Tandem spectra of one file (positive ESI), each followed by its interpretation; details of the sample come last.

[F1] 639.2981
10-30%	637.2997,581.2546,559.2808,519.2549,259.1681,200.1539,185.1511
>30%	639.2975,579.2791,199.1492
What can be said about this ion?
Tentative composition C30H48NaO13+. This scan alone may not settle the call. RT 323 s.

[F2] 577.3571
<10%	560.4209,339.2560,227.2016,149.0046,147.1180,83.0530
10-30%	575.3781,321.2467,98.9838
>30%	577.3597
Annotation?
No annotation. RT 323 s.

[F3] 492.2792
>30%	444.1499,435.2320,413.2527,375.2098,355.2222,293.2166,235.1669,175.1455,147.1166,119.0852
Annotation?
Ion formula C23H42NO10+; adduct and structure open. This scan alone may not settle the call. RT 324 s.

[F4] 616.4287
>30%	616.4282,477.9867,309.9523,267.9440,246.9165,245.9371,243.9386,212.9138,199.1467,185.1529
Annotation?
Tentative composition C29H62NO12+. This scan alone may not settle the call. Much of the strong signal is not assigned to this ion. RT 324 s.

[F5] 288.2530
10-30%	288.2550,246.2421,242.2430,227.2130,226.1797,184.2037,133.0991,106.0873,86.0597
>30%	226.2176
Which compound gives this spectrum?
Tentative composition C16H34NO3+. This scan alone may not settle the call. RT 325 s.

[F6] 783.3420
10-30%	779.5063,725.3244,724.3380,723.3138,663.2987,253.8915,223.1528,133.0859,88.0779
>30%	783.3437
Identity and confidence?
Tentative composition C36H56NaO17+. This scan alone may not settle the call. RT 326 s.

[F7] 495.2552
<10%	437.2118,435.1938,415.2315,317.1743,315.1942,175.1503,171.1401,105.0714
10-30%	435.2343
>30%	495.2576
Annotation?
Tentative composition C24H40NaO9+. This scan alone may not settle the call. Confidence 0.79. RT 327 s.
Peaks: 495.2576 C24H40NaO9+ precursor; 437.2118 C21H34NaO8+ (loss of C3H6O); 435.2343 C22H36NaO7+ (loss of C2H4O2); 315.1942 C18H28NaO3+ (loss of C6H12O6)

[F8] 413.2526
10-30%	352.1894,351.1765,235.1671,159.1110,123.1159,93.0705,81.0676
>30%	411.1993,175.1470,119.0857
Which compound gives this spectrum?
Tentative composition C22H37O7+. Much of the strong signal is not assigned to this ion. RT 327 s.

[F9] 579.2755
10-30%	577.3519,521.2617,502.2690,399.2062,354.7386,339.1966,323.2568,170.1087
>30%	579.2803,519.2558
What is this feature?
Tentative composition C28H44NaO11+. This scan alone may not settle the call. RT 327 s.

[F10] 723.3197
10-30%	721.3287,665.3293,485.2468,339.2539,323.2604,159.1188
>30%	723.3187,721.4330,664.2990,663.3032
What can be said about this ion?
Tentative composition C34H52NaO15+. RT 327 s.

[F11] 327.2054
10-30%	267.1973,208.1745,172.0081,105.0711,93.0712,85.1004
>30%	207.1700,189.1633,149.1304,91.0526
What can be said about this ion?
Fragments with one fitting formula: 85.1004 C6H13+. RT 329 s.

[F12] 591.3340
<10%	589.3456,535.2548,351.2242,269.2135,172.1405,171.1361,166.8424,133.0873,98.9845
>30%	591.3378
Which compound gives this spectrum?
No confident match or formula. RT 329 s.

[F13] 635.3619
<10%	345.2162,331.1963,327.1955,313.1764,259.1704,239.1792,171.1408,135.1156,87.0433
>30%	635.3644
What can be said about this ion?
Fragments with one fitting formula: 87.0433 C4H7O2+. RT 329 s.

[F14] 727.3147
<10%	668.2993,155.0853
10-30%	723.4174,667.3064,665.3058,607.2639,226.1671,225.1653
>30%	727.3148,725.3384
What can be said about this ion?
Tentative composition C33H52NaO16+. Another ion of the same compound would help confirm this. RT 330 s.

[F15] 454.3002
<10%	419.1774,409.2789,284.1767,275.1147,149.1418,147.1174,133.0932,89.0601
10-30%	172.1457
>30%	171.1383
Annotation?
C21H44NO9+; most likely C21H40O9 as [M+NH4]+. No structure assigned. This scan alone may not settle the call. Confidence 0.87. RT 331 s.
Peaks: 409.2789 C20H41O8+ (loss of CH3NO); 171.1383 C10H19O2+; 147.1174 C11H15+; 89.0601 C4H9O2+
Structure candidates for C21H40O9 [M+NH4]+, most likely first: CCCCCCCC(=O)OCCOCCOCCOCCOCCOCC(=O)OC: 21%; CCCCCCCC(=O)OCCOCCOCCOCCOCCOCCC(=O)O: 20%; something else: 59%

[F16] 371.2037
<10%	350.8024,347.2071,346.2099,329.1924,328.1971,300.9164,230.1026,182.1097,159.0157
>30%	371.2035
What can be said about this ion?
Tentative composition C17H32NaO7+. Another ion of the same compound would help confirm this. RT 332 s.

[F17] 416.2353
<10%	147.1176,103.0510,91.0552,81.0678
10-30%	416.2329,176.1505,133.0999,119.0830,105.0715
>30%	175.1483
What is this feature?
[M+H]+ of C23H33N3O2S; best candidate, uncertain: Cc1cc(C(C)(C)C)cc(C)c1CN1CCN(c2ccc(S(N)(=O)=O)cc2)CC1. Confidence 0.50. RT 333 s.
Peaks: 416.2329 C23H34N3O2S+ precursor; 175.1483 C13H19+; 147.1176 C11H15+; 103.0510 C3H7N2O2+
Structure candidates for C23H33N3O2S [M+H]+, most likely first: Cc1cc(C(C)(C)C)cc(C)c1CN1CCN(c2ccc(S(N)(=O)=O)cc2)CC1: 50%; something else: 50%

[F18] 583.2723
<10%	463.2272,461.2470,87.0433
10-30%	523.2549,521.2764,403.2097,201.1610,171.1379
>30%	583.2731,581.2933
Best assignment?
Tentative composition C27H44NaO12+. This scan alone may not settle the call. RT 333 s.

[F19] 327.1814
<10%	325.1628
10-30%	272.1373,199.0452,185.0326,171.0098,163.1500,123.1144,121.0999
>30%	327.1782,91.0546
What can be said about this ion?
Fragments with one fitting formula: 91.0546 C7H7+. Commonly read as 91.0546 (benzyl or tropylium), though other structures fit. RT 333 s.

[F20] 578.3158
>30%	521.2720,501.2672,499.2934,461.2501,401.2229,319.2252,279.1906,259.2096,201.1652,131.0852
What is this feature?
Tentative composition C27H48NO12+. This scan alone may not settle the call. RT 333 s.

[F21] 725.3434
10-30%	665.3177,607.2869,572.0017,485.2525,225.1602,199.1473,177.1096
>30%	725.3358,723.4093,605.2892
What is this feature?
No annotation. RT 335 s.

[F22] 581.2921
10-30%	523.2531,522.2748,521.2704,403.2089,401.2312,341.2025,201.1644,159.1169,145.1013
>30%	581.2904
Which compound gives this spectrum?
Tentative composition C30H45O11+. This scan alone may not settle the call. RT 336 s.

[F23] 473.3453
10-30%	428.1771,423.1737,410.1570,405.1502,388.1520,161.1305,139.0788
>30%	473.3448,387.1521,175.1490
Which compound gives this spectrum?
Unassigned. RT 336 s.

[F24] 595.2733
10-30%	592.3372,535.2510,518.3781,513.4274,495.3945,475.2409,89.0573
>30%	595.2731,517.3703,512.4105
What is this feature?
Tentative composition C28H44NaO12+. This scan alone may not settle the call. Much of the strong signal is not assigned to this ion. RT 337 s.

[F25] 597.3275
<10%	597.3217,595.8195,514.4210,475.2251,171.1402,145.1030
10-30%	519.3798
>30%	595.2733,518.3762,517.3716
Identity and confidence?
Tentatively CCCCCCCCCCCCOCCOCCOCCOCCOCCOCCOCCOS(=O)(=O)O or a related isomer (C26H54O11S, [M+Na]+). Confidence 0.51. RT 338 s.
Peaks: 597.3217 C26H54NaO11S+ precursor; 517.3716 C26H54NaO8+ (loss of SO3)
Structure candidates for C26H54O11S [M+Na]+, most likely first: CCCCCCCCCCCCOCCOCCOCCOCCOCCOCCOCCOS(=O)(=O)O: 51%; something else: 49%

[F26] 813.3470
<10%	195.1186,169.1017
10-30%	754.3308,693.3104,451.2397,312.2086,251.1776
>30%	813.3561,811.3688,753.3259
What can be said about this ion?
Mass differences fit C2H4O2 to 753.3259. Fragments with one fitting formula: 169.1017 C13H13+. RT 338 s.

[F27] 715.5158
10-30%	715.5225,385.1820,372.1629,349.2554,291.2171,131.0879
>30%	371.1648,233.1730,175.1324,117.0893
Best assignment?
Ion formula C36H75O13+; adduct and structure open. This scan alone may not settle the call. RT 338 s.

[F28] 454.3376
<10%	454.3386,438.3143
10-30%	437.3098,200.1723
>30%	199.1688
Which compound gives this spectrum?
Likely CCCCCCCCCC(=O)OCCOCCOCCOCCOCCOCCO (C22H44O8, [M+NH4]+). Likely class: Fatty Acyls. Confidence 0.77. RT 341 s.
Peaks: 454.3386 C22H48NO8+ precursor; 437.3098 C22H45O8+ (loss of NH3); 199.1688 C12H23O2+
Structure candidates for C22H44O8 [M+NH4]+, most likely first: CCCCCCCCCC(=O)OCCOCCOCCOCCOCCOCCO: 77%; something else: 23%

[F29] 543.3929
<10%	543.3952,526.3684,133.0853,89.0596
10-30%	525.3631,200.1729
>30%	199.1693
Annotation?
Tentative composition C26H56NO10+. The selected precursor is its M+1 isotope peak. Confidence 0.53. RT 341 s.

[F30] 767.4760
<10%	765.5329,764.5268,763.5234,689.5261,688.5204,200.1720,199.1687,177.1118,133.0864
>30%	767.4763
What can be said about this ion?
Tentative composition C36H72NaO15+. RT 343 s.

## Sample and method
Sample origin: Homo sapiens
Instrument: maXis
Study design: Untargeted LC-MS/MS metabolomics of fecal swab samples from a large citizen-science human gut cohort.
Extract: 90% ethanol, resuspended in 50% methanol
Material: feces
Data set: AmericanGut3K dataset
Accession: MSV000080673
